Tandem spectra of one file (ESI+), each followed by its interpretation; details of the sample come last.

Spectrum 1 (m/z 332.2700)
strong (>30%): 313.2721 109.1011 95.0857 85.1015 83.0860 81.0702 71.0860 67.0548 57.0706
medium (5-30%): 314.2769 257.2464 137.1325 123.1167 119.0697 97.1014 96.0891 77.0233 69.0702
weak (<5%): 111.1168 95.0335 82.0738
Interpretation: Low-mass fragments fit 137.1325 C10H17+, 123.1167 C9H15+, 119.0697 C5H11O3+, 109.1011 C8H13+, 97.1014 C7H13+, 95.0857 C7H11+, 85.1015 C6H13+, 83.0860 C6H11+, 81.0702 C6H9+, 77.0233 C2H5O3+, 71.0860 C5H11+, 69.0702 C5H9+, 67.0548 C5H7+, 57.0706 C4H9+. Observed at 11.6 min.

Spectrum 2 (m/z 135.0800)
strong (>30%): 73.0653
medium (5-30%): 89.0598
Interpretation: Ion formula C9H11O+; adduct and structure open. Observed at 11.6 min.

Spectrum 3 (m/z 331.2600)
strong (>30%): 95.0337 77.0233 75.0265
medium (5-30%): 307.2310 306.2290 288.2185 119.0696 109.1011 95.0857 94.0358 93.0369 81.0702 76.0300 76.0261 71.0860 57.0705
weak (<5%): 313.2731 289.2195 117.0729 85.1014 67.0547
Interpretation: Low-mass fragments fit 119.0696 C5H11O3+, 109.1011 C8H13+, 95.0857 C7H11+, 81.0702 C6H9+, 77.0233 C2H5O3+, 71.0860 C5H11+, 57.0705 C4H9+. Observed at 11.8 min.

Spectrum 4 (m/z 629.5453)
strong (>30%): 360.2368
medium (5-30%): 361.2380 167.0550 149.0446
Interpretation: Tentative formulas, best first: C36H73N2O6+ 0.38. Observed at 11.9 min.

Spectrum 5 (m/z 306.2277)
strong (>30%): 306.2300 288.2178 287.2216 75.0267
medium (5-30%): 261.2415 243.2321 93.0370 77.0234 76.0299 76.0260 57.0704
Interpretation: Mass differences fit H2O to 288.2178. Low-mass fragments fit 77.0234 C2H5O3+, 57.0704 C4H9+. Observed at 11.9 min.

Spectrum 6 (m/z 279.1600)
strong (>30%): 149.0230 [C8H5O3+] 117.0732
medium (5-30%): 186.2219 150.0267 135.0836 75.0273
weak (<5%): 148.8160
Interpretation: Tentatively Dibutyl phthalate, CCCCOC(=O)c1ccccc1C(=O)OCCCC or a related isomer (C16H22O4, [M+H]+). Class: Benzene and substituted derivatives. Observed at 12.0 min.
Ranked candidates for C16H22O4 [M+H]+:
Dibutyl phthalate, CCCCOC(=O)c1ccccc1C(=O)OCCCC 52%
not listed 48%

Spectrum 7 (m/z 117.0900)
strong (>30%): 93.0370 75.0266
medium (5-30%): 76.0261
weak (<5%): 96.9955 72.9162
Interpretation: Tentative composition C6H13O2+. This scan alone may not settle the call. Some main peaks are unassigned, so the spectrum may be mixed. Observed at 12.0 min.

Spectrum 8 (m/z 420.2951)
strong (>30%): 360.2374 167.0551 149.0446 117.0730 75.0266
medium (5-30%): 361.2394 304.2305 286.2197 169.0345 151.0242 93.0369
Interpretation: Tentative formulas, best first: C22H46NO2S2+ 0.70. Top candidate: [M+H]+ of C22H45NO2S2. Assuming C22H46NO2S2+: fragments: 360.2374 C19H38NOS2+, 304.2305 C16H34NO2S+, 286.2197 C16H32NOS+, 169.0345 C5H13O2S2+, 167.0551 C6H15OS2+, 151.0242 C5H11OS2+, 149.0446 C6H13S2+, 117.0730 C6H13S+, 93.0369 C3H9OS+, 75.0266 C3H7S+. Observed at 12.1 min.

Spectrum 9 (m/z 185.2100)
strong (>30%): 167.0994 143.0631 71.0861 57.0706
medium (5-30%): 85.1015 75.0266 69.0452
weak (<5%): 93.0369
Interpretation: No confident match or formula. Observed at 12.1 min.

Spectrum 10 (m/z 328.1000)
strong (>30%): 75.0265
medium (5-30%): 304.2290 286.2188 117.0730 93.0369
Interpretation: Tentative formulas, best first: C18H18NO3S+ 0.49. Observed at 12.2 min.

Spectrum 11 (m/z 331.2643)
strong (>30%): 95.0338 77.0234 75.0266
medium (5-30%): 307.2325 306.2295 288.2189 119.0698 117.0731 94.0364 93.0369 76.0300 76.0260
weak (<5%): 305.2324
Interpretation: Low-mass fragments fit 119.0698 C5H11O3+, 77.0234 C2H5O3+. Observed at 12.3 min.

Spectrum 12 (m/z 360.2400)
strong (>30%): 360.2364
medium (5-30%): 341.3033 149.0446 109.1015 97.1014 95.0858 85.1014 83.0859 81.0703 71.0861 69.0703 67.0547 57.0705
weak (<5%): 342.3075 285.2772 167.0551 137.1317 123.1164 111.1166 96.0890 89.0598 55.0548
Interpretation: Likely siloxane background ion. This scan alone may not settle the call. Observed at 12.5 min.

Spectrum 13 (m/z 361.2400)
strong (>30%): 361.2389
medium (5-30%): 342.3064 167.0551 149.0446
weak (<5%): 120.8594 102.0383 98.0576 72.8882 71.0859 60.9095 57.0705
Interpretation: Low-mass fragments fit 71.0859 C5H11+, 57.0705 C4H9+. Observed at 12.5 min.

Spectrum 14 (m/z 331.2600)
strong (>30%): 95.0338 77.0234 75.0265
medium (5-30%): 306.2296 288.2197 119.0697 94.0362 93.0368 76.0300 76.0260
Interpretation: Tentative composition C20H36NaO2+. Another ion of the same compound would help confirm this. Some main peaks are unassigned, so the spectrum may be mixed. Observed at 12.6 min.

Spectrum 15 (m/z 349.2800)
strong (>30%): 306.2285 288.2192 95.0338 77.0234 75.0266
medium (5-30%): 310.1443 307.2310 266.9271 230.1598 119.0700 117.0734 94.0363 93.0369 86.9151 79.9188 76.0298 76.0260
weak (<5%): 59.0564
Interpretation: Low-mass fragments fit 119.0700 C5H11O3+, 77.0234 C2H5O3+. Observed at 12.7 min.

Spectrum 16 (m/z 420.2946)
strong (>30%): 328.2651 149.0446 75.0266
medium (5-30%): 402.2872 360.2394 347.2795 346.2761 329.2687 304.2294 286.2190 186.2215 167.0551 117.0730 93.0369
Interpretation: Mass differences fit H2O to 402.2872. Tentative formulas, best first: C22H46NO2S2+ 0.80. Top candidate: [M+H]+ of C22H45NO2S2. Assuming C22H46NO2S2+: peaks explained: 402.2872 C22H44NOS2+, 360.2394 C19H38NOS2+, 346.2761 C19H40NO2S+, 328.2651 C19H38NOS+, 304.2294 C16H34NO2S+, 286.2190 C16H32NOS+, 186.2215 C12H28N+, 167.0551 C6H15OS2+, 149.0446 C6H13S2+, 117.0730 C6H13S+, 93.0369 C3H9OS+, 75.0266 C3H7S+. Observed at 12.8 min.

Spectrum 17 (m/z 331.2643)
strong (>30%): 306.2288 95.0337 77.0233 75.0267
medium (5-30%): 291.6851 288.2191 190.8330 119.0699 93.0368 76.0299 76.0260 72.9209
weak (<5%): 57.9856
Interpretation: Low-mass fragments fit 119.0699 C5H11O3+, 77.0233 C2H5O3+. Observed at 13.0 min.

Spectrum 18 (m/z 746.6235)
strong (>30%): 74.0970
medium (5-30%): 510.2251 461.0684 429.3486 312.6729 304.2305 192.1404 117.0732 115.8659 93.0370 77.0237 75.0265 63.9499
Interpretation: Low-mass fragments fit 77.0237 C2H5O3+, 74.0970 C4H12N+. Observed at 13.1 min.

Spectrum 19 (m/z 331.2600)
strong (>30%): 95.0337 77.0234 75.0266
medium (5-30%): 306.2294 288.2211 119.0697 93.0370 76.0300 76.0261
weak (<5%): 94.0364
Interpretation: Low-mass fragments fit 119.0697 C5H11O3+, 77.0234 C2H5O3+. Observed at 13.2 min.

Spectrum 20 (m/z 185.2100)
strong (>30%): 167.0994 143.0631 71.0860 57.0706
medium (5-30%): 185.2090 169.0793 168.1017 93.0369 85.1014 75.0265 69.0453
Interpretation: No confident match or formula. Observed at 13.6 min.

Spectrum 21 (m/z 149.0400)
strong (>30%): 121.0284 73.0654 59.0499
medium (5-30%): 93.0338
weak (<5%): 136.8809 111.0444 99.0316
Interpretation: Low-mass fragments fit 73.0654 C4H9O+, 59.0499 C3H7O+. Observed at 13.8 min.

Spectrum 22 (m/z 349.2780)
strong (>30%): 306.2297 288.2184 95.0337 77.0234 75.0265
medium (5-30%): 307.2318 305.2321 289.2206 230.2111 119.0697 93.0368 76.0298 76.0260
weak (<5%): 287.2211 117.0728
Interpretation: Low-mass fragments fit 119.0697 C5H11O3+, 77.0234 C2H5O3+. Observed at 13.8 min.

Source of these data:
Organisms in the study include: Bacteria, Fungi
Instrument: Q Exactive Plus
Study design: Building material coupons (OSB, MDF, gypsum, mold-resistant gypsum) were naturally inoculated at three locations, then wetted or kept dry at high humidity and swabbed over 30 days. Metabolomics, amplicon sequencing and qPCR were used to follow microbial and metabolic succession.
Material: building material coupon swab
Setting: high humidity chamber (94% relative humidity)
Dataset: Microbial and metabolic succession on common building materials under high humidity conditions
Tags: metabolomics, built environment
MassIVE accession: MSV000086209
